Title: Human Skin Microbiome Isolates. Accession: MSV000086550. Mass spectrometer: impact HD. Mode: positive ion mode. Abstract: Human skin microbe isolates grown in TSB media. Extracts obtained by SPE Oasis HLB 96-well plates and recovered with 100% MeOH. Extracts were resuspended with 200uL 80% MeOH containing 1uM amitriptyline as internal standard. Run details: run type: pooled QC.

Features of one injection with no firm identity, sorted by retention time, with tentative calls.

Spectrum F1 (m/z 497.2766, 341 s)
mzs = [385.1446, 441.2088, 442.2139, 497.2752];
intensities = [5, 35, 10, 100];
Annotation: Ion formula probably C26H34N8NaO+. A better scan would help confirm this.

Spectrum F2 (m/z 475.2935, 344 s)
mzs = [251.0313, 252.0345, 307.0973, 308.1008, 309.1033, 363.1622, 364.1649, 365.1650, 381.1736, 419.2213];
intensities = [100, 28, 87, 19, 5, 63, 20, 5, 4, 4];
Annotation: Ion formula probably C26H35N8O+. This ion alone may not settle the call. Some main peaks are unassigned, so the spectrum may be mixed.

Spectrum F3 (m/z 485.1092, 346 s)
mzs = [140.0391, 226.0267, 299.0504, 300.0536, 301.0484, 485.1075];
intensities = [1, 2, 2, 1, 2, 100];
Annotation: Reads as siloxane background ion. A better scan would help confirm this.

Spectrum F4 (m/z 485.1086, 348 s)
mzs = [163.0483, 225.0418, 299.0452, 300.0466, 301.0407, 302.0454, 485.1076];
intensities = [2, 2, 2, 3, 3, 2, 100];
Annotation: Reads as siloxane background ion. A better scan would help confirm this.

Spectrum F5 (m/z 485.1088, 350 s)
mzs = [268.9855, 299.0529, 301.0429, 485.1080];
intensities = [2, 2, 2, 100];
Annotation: Reads as siloxane background ion. A better scan would help confirm this.

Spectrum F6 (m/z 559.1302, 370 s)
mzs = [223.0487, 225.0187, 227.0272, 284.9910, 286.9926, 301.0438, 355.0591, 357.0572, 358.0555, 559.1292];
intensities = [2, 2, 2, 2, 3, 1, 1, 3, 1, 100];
annotation = ["", "", "", "C11H5ClN3NaO3+•", "", "", "", "", "", "C26H25ClN6NaO3S+ precursor"]
Annotation: Ion formula probably C26H25ClN6NaO3S+. A better scan would help confirm this.
Chance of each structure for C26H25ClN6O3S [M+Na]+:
  N#CCCN(C1CCCC1)S(=O)(=O)c1ccc(Nc2ncc3c(n2)-c2ccc(Cl)cc2NC(=O)C3)cc1, p=0.08
  [C-]#[N+]CCN(C1CCCC1)S(=O)(=O)c1ccc(Nc2ncc3c(n2)-c2ccc(Cl)cc2NC(=O)C3)cc1, p=0.03
  none of these, p=0.89

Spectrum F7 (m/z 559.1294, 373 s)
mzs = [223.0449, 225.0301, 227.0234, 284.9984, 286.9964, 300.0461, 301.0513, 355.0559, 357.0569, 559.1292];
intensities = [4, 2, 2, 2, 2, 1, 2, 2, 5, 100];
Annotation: Ion formula probably C26H25ClN6NaO3S+. A better scan would help confirm this.
Chance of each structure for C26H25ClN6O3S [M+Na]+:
  N#CCCN(C1CCCC1)S(=O)(=O)c1ccc(Nc2ncc3c(n2)-c2ccc(Cl)cc2NC(=O)C3)cc1, p=0.08
  [C-]#[N+]CCN(C1CCCC1)S(=O)(=O)c1ccc(Nc2ncc3c(n2)-c2ccc(Cl)cc2NC(=O)C3)cc1, p=0.03
  none of these, p=0.89

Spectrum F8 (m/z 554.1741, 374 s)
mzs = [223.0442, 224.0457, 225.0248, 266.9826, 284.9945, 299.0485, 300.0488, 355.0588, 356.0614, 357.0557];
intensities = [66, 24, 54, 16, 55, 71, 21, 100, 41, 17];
annotation = ["", "", "C10H10ClN2S+", "", "", "", "C16H13ClN2S+•", "C17H12ClN4O3+", "", ""]
Annotation: Ion formula probably C26H29ClN7O3S+. This ion alone may not settle the call.

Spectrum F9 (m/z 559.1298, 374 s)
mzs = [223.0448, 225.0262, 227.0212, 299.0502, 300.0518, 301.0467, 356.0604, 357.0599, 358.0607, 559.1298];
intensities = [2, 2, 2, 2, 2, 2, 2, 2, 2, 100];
annotation = ["", "", "", "", "", "", "", "", "C20H14ClNNaO2+", "C26H25ClN6NaO3S+ precursor"]
Annotation: Ion formula probably C26H25ClN6NaO3S+. A better scan would help confirm this.
Chance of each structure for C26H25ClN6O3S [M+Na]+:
  N#CCCN(C1CCCC1)S(=O)(=O)c1ccc(Nc2ncc3c(n2)-c2ccc(Cl)cc2NC(=O)C3)cc1, p=0.08
  [C-]#[N+]CCN(C1CCCC1)S(=O)(=O)c1ccc(Nc2ncc3c(n2)-c2ccc(Cl)cc2NC(=O)C3)cc1, p=0.03
  none of these, p=0.89

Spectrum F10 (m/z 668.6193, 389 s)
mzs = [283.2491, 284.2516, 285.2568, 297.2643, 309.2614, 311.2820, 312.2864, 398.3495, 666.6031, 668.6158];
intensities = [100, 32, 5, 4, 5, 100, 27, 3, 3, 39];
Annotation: Ion formula probably C41H82NO5+. A better scan would help confirm this.

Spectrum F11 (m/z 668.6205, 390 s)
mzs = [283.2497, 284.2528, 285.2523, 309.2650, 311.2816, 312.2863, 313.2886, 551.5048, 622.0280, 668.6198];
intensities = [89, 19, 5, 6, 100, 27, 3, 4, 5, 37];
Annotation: Ion formula probably C41H82NO5+. A better scan would help confirm this.

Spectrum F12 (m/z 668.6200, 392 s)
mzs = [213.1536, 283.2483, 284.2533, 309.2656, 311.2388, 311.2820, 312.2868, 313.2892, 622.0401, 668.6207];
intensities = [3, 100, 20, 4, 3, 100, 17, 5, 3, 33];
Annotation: Ion formula probably C41H82NO5+. A better scan would help confirm this.

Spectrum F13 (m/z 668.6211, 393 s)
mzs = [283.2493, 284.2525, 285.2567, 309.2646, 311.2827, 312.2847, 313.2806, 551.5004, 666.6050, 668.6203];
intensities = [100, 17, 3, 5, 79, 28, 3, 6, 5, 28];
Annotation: Ion formula probably C41H82NO5+. A better scan would help confirm this.

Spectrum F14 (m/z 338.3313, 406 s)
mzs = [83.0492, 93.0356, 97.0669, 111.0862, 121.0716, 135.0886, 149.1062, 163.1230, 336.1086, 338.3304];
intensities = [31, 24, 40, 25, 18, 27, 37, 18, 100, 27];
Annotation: By mass alone: 83.0492 C5H7O+.

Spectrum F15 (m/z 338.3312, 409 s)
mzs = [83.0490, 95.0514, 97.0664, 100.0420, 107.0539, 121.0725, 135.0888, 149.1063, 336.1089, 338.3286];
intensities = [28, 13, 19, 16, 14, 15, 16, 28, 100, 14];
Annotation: By mass alone: 83.0490 C5H7O+.

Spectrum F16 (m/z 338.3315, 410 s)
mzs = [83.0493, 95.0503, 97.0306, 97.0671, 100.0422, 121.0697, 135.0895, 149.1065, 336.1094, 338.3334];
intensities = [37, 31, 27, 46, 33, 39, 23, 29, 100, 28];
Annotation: By mass alone: 83.0493 C5H7O+.

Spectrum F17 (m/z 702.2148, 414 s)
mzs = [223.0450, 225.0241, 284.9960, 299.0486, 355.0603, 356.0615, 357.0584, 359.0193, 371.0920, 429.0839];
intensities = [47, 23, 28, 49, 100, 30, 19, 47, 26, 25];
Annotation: Tentative formulas, best first: C32H36N3O15+ 0.25.

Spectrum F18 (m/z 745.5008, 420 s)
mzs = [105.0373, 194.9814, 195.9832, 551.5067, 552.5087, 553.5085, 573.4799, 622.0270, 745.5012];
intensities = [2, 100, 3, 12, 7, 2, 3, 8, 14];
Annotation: Ion formula probably C38H75NaO10P+.

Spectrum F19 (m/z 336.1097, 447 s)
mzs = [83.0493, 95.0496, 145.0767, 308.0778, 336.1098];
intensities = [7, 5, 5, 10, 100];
annotation = ["C5H7O+", "C6H7O+", "C9H9N2+", "C15H10N5O3+ (loss of C2H4)", "C17H14N5O3+ precursor"]
Annotation: C17H14N5O3+; most likely C17H13N5O3 as [M+H]+. No structure assigned.
Chance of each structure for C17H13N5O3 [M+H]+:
  CCOC(=O)c1ccc(-n2ccc3c(cnc4ncnn43)c2=O)cc1, p=0.10
  none of these, p=0.90

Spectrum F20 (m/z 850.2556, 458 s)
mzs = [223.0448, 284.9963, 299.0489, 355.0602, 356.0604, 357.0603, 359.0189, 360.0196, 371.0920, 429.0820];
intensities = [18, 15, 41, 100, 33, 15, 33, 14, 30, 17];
annotation = ["C7H11O8+", "C6H7NO12+•", "", "", "C14H14NO10+", "C18H13O8+", "", "", "C23H15O5+", "C21H17O10+"]
Annotation: Ion formula probably C42H44NO18+. This ion alone may not settle the call.

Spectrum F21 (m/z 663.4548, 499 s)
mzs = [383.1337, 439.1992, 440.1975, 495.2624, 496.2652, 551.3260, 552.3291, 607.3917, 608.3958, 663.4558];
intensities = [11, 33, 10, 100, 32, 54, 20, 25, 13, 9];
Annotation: Ion formula C42H64O4P+; adduct and structure open. A better scan would help confirm this.

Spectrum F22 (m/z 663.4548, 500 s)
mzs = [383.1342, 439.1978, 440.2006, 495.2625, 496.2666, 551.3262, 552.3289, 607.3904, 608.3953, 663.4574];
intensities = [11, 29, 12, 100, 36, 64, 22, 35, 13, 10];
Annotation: Ion formula C42H64O4P+; adduct and structure open. A better scan would help confirm this.

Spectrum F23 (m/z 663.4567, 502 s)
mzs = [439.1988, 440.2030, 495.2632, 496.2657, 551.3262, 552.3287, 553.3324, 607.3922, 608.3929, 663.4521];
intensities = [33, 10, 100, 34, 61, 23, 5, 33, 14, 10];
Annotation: Ion formula C42H64O4P+; adduct and structure open. A better scan would help confirm this.

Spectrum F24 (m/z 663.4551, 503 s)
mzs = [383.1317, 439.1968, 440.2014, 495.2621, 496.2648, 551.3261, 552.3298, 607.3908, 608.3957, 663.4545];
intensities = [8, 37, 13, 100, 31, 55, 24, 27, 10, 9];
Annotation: Ion formula C42H64O4P+; adduct and structure open. A better scan would help confirm this.

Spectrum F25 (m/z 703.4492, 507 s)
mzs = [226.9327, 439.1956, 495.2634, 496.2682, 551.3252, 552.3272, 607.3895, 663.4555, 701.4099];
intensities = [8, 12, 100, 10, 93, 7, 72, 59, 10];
annotation = ["", "", "C28H41NaO4P+", "", "C32H49NaO4P+", "", "", "C42H64O4P+ (loss of HNaO)", ""]
Annotation: Ion formula probably C42H65NaO5P+.

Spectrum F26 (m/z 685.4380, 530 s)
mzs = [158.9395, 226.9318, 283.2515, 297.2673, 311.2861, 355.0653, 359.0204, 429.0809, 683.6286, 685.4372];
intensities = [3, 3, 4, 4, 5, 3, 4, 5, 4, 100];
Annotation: Ion formula probably C42H63NaO4P+. This ion alone may not settle the call.

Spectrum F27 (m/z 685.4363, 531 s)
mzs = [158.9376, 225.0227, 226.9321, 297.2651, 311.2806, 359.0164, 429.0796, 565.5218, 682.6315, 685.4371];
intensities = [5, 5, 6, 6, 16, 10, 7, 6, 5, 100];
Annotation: Ion formula probably C42H63NaO4P+. This ion alone may not settle the call.

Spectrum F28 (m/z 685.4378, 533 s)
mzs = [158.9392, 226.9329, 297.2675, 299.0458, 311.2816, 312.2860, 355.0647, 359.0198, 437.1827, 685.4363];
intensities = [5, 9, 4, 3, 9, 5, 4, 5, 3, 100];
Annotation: Ion formula C42H63NaO4P+; adduct and structure open. This ion alone may not settle the call.

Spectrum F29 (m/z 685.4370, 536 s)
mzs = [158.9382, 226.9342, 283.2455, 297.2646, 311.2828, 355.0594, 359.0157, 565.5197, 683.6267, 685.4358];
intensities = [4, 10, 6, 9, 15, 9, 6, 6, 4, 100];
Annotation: Ion formula probably C42H63NaO4P+. This ion alone may not settle the call.

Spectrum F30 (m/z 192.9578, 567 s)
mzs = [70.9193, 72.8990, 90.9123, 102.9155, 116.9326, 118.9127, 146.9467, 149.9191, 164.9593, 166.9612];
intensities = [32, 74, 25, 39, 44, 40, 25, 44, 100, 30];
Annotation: Reads as inorganic or metal-containing ion.

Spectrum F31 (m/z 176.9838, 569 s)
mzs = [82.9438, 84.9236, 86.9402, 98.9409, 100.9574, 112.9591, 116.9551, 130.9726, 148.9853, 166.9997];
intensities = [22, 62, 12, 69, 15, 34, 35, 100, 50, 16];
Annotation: Reads as inorganic or metal-containing ion.

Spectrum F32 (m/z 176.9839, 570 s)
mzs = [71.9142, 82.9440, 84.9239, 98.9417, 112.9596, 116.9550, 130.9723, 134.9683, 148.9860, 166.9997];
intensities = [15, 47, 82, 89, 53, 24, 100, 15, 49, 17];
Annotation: Reads as inorganic or metal-containing ion.

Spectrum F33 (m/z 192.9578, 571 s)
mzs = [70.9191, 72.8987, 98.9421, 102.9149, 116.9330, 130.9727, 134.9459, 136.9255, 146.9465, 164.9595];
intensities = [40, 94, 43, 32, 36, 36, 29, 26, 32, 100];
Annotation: Reads as inorganic or metal-containing ion.

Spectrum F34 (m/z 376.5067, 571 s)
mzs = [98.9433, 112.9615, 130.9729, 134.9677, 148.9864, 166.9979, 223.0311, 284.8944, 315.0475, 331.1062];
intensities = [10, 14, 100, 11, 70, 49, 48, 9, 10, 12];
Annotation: Reads as inorganic or metal-containing ion. A better scan would help confirm this.
